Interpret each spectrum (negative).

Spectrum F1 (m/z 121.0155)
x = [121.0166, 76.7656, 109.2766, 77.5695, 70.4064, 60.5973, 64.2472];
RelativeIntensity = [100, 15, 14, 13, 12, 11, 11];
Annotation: Best ion formula, uncertain: C4HN4O-. A better scan would help confirm this. Retention time: 591 s. Energy setting: 40.

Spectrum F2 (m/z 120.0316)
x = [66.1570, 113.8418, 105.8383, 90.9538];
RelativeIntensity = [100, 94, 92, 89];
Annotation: The ion is C4H2N5-. A better scan would help confirm this. Much of the strong signal is not assigned to this ion. Retention time: 592 s. Energy setting: 40.

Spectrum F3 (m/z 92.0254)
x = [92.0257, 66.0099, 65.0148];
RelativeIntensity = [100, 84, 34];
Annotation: C4H2N3-; most likely C4H3N3 as [M-H]-. No structure assigned. Confidence 0.98. The spectrum may be mixed. Retention time: 590 s. Energy setting: 40.
Peak assignments: m/z 92.0257 precursor | m/z 65.0148 C3HN2- loss of HCN

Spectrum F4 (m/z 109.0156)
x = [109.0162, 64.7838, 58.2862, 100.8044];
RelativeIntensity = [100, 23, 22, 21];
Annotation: The ion is C3HN4O-. A better scan would help confirm this. Retention time: 588 s. Energy setting: 40.

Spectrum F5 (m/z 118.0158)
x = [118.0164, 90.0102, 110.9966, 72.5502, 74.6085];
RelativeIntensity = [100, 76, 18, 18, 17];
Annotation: The ion is C4N5-. A better scan would help confirm this. Retention time: 584 s. Energy setting: 40.

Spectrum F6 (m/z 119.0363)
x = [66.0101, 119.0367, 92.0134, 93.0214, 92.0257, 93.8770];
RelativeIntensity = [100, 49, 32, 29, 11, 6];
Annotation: By mass alone: 92.0257 C4H2N3-. The spectrum may be mixed. Retention time: 600 s. Energy setting: 40.

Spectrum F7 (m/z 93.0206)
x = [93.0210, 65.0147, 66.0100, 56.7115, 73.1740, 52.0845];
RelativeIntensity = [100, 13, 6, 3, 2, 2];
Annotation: C3HN4-; most likely C3H2N4 as [M-H]-. No structure assigned. Retention time: 590 s. Energy setting: 40.

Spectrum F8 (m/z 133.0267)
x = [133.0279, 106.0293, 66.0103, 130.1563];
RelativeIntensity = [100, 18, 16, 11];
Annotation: The ion is C4HN6-. Possibly formed in the source. The spectrum may be mixed. Retention time: 586 s. Energy setting: 40.

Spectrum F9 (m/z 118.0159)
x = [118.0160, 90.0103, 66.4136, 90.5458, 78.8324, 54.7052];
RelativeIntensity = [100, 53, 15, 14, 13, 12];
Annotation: The ion is C4N5-. A better scan would help confirm this. Retention time: 589 s. Energy setting: 40.

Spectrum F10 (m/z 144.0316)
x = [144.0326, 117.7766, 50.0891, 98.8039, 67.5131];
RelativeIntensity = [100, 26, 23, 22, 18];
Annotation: The ion is C6H2N5-. A better scan would help confirm this. Retention time: 587 s. Energy setting: 40.

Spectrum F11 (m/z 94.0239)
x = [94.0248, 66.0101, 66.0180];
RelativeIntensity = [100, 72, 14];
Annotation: C3HN4-; most likely C3H2N4 as [M-H]-. No structure assigned. What was isolated is the M+1 isotope of that ion. Confidence 0.93. The spectrum may be mixed. Retention time: 591 s. Energy setting: 40.

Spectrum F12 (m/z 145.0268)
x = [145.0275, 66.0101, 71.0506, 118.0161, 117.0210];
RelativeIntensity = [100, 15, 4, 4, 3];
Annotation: C5HN6-; most likely C5H2N6 as [M-H]-. No structure assigned. Retention time: 599 s. Energy setting: 40.

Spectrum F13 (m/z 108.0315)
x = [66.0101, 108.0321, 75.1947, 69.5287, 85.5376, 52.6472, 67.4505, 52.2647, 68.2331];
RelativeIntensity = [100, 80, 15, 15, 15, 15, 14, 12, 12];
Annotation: The ion is C3H2N5-. Possibly formed in the source. Confidence 0.94. Retention time: 588 s. Energy setting: 40.

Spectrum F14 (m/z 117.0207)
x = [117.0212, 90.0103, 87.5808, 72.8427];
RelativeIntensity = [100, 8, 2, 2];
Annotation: The ion is C5HN4-. A better scan would help confirm this. Confidence 0.97. Retention time: 595 s. Energy setting: 40.
Peak assignments: m/z 117.0212 precursor | m/z 90.0103 C4N3- loss of HCN

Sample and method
MS platform: Thermo Orbitrap Exploris 120
Run type: pooled QC
This injection: chromatography: HILIC; Premier ZHILIC column (2.1 × 100 mm, 1.7 μm); material: Colon
Project: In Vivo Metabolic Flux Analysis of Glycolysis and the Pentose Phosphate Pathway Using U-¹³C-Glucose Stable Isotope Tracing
